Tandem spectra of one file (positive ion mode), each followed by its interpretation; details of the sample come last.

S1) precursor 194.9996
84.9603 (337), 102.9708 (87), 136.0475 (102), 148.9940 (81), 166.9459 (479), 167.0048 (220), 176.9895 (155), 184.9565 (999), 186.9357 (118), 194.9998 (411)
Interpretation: Neutral losses: H2O to 176.9895, CO to 167.0048. RT = 0.7 min

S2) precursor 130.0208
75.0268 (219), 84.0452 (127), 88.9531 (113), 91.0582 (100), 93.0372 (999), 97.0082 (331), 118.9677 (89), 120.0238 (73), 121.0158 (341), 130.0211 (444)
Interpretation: Not annotated. RT = 0.8 min

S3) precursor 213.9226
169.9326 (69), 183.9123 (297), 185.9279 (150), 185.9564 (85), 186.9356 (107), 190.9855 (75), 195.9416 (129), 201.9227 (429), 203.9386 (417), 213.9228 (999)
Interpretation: Likely inorganic or metal-containing ion. (p = 0.80). RT = 0.8 min

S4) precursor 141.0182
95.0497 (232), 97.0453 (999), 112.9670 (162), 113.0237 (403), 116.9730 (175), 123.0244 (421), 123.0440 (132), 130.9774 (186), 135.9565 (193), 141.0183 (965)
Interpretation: Ion formula probably C6H5O4+. Some main peaks are unassigned, so the spectrum may be mixed. RT = 0.8 min

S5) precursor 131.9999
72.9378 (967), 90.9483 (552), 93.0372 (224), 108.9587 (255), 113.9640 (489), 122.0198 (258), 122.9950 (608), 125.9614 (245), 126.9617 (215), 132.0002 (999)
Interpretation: Likely inorganic or metal-containing ion. (p = 0.80). RT = 0.8 min

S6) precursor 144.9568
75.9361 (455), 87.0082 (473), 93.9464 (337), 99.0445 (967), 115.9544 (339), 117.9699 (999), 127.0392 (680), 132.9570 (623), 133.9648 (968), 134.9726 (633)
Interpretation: Unknown. RT = 0.9 min

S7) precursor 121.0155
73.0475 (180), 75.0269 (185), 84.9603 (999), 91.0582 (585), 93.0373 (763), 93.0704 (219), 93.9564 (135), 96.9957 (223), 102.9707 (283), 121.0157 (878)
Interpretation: No annotation. RT = 0.9 min

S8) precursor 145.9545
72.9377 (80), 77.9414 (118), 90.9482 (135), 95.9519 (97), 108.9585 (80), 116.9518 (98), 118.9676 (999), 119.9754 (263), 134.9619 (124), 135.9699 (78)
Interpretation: Likely inorganic or metal-containing ion. (p = 0.80). RT = 0.9 min

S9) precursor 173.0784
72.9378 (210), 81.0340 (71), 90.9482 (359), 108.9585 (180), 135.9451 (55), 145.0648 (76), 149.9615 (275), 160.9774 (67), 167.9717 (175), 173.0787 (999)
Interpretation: Not annotated. RT = 1.0 min

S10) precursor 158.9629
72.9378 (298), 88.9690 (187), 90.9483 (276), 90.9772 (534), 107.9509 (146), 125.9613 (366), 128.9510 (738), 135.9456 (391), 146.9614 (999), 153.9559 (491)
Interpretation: Likely inorganic or metal-containing ion. (p = 0.80). RT = 1.0 min

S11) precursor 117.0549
71.0499 (999, C4H7O+ (loss of CH2O2)), 75.0267 (124), 76.0263 (104), 80.9457 (183), 81.0341 (133, C5H5O+ (loss of 2 H2O)), 93.0372 (599), 94.0360 (471), 94.0411 (92), 99.0445 (946, C5H7O2+ (loss of H2O)), 117.0550 (495, C5H9O3+ (precursor))
Interpretation: C5H9O3+; most likely C5H8O3 as [M+H]+. No structure assigned. (p = 0.86). RT = 1.0 min

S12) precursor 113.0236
71.9300 (94), 85.0290 (24, C4H5O2+ (loss of CO)), 93.0118 (59), 95.0133 (366, C5H3O2+ (loss of H2O)), 95.0496 (38), 102.0169 (17), 113.0237 (999, C5H5O3+ (precursor))
Interpretation: Likely 2-Furoic acid, O=C(O)c1ccco1 (C5H4O3, [M+H]+). Class: Furans. (p = 0.80). RT = 1.0 min.
Possible structures for C5H4O3 [M+H]+ (probability): 2-Furoic acid, O=C(O)c1ccco1 (0.80); 3-Furoic acid, O=C(O)c1ccoc1 (0.03); other (0.17)

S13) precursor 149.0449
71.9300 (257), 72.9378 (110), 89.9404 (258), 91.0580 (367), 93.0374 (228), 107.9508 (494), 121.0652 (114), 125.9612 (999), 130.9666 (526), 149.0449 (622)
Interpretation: Not annotated. RT = 1.0 min

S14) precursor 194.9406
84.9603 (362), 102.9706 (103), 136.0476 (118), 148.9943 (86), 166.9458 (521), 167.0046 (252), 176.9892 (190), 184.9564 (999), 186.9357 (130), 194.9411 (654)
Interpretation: Likely inorganic or metal-containing ion. (p = 0.80). RT = 1.0 min

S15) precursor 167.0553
93.0703 (23), 95.0497 (19), 121.0647 (39), 125.0599 (17), 139.0757 (21), 148.9939 (23), 149.0235 (20), 149.0449 (244, C5H9O5+ (loss of H2O)), 151.0241 (99, C4H7O6+ (loss of CH4)), 167.0556 (999, C5H11O6+ (precursor))
Interpretation: Ion formula probably C5H11O6+. The call may need more than this one scan. (p = 0.76). RT = 1.1 min.
Possible structures for C5H10O6 [M+H]+ (probability): Xylonic acid, O=C(O)C(O)C(O)C(O)CO (0.31); Xylan,Birch, OC1OC(O)C(O)C(O)C1O (0.03); other (0.66)

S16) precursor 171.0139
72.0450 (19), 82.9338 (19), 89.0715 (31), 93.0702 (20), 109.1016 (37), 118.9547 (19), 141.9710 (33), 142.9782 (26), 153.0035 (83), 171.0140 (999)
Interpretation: Neutral losses: H2O to 153.0035. RT = 1.1 min

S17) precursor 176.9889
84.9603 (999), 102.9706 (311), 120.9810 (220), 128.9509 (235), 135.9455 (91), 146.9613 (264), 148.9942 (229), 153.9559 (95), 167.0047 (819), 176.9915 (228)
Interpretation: Likely inorganic or metal-containing ion. (p = 0.80). RT = 1.1 min

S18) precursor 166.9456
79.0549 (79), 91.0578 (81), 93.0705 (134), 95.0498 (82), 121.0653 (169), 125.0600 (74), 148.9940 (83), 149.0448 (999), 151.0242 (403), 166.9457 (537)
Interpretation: Unknown. RT = 1.1 min

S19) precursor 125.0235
79.0185 (323, C5H3O+ (loss of CH2O2)), 79.0549 (85), 97.0082 (89), 97.0289 (999, C5H5O2+ (loss of CO)), 97.0652 (84), 107.0497 (64), 125.0235 (799, C6H5O3+ (precursor))
Interpretation: Ion formula probably C6H5O3+. (p = 0.79). RT = 1.1 min.
Possible structures (probability): O=C1C=CC(O)=CC1=O as [M+H]+ (in silico) (0.08); 2,5-Furandicarboxaldehyde, O=Cc1ccc(C=O)o1 as [M+H]+ (0.06); cis,cis-muconic acid, O=C(O)C=CC=CC(=O)O as [M+H-H2O]+ (0.05); 2-(5-oxofuran-2-ylidene)acetaldehyde, O=CC=C1C=CC(=O)O1 as [M+H]+ (0.03); other (0.78)

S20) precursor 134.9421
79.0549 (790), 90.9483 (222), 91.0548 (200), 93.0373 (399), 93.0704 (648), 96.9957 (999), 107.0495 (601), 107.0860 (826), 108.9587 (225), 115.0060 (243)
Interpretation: Unassigned. RT = 1.2 min

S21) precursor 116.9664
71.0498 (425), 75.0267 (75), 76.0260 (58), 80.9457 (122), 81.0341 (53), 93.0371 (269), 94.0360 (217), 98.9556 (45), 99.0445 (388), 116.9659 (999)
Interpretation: Neutral losses: H2O to 98.9556, 2 H2O to 80.9457. RT = 1.2 min

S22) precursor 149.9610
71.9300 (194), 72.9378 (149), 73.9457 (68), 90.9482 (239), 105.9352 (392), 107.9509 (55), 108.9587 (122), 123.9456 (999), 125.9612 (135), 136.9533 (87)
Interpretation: Likely inorganic or metal-containing ion. (p = 0.80). RT = 1.4 min

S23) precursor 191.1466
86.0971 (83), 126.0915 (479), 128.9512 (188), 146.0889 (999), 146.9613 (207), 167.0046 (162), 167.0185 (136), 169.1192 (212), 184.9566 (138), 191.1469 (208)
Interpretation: Neutral losses: C2H7N to 146.0889. RT = 1.4 min

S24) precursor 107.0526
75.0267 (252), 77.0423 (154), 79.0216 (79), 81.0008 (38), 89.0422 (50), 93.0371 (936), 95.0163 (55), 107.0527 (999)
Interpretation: Neutral losses: CH2O to 77.0423, CH4O to 75.0267. Ranked ion formulas (unconfirmed): C4H11OS+ (score 0.83, explains 73%). Top candidate: [M+H]+ of C4H10OS. Assuming C4H11OS+: main product ions: 93.0371 C3H9OS+, 89.0422 C4H9S+, 79.0216 C2H7OS+, 77.0423 C3H9S+, 75.0267 C3H7S+. RT = 1.4 min

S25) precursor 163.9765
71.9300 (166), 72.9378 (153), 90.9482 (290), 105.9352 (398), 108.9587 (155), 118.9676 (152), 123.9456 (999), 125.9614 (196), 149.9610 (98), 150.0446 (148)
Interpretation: Likely inorganic or metal-containing ion. (p = 0.80). RT = 1.4 min

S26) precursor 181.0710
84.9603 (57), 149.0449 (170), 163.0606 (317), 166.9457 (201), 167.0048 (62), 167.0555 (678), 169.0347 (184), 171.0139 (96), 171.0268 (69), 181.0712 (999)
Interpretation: Neutral losses: H2O to 163.0606, CH4O to 149.0449. RT = 1.5 min

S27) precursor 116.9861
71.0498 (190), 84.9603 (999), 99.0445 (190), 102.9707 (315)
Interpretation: Likely calcium adduct ion: CaC2H5O3+. (p = 0.62). RT = 1.5 min

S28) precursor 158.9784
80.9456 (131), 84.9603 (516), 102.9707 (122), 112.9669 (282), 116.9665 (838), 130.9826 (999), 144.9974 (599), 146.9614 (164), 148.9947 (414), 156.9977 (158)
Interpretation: Likely inorganic or metal-containing ion. (p = 0.65). RT = 1.5 min

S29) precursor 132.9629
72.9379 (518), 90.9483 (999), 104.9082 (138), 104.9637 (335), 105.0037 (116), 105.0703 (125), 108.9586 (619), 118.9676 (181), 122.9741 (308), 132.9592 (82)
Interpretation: Likely inorganic or metal-containing ion. (p = 0.65). RT = 1.5 min

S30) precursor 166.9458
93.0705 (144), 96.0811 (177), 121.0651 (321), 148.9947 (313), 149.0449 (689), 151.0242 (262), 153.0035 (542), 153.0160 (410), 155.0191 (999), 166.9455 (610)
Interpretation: No annotation. RT = 1.5 min

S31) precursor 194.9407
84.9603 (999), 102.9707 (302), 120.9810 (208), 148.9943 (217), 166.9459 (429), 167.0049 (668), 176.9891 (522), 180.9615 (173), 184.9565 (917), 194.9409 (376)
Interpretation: Likely inorganic or metal-containing ion. (p = 0.80). RT = 1.5 min

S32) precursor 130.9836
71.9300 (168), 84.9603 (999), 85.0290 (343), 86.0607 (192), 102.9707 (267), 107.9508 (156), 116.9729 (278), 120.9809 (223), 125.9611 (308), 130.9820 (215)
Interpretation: Likely inorganic or metal-containing ion. (p = 0.65). RT = 1.5 min

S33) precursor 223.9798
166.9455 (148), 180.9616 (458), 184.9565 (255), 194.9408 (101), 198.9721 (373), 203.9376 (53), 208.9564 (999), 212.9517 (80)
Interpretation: Likely inorganic or metal-containing ion. (p = 0.80). RT = 1.5 min

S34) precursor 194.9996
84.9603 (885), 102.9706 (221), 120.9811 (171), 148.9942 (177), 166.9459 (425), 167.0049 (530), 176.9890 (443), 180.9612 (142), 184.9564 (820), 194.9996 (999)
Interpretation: Neutral losses: H2O to 176.9890, CO to 167.0049, CH2O2 to 148.9942. RT = 1.5 min

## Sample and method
Mass spectrometer: Q Exactive
Run type: blank
Study: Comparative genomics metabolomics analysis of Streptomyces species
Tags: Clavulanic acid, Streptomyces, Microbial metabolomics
